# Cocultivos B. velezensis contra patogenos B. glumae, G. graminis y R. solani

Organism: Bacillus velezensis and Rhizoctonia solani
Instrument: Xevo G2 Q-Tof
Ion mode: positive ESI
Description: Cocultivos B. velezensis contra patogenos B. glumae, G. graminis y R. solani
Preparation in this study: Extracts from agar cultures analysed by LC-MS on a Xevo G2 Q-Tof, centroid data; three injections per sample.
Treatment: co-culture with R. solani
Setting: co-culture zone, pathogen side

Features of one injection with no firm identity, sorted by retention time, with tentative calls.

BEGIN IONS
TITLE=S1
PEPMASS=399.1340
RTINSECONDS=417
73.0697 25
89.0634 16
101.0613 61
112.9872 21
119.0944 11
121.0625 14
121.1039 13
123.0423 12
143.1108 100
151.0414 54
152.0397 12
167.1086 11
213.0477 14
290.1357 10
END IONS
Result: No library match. Formula: undetermined. Small ions: 167.1086 C10H15O2+.

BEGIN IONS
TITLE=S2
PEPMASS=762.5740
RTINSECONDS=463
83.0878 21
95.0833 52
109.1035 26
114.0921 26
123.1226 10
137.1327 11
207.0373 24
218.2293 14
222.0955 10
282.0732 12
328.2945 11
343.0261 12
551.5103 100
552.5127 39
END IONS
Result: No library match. Formula: undetermined. Small ions: 114.0921 C6H12NO+.

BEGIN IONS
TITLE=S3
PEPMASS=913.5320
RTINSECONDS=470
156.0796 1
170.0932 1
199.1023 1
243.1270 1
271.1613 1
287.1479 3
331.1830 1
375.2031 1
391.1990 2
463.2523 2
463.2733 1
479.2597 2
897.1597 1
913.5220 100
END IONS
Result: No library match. Formula: undetermined. Small ions: 170.0932 C7H12N3O2+.
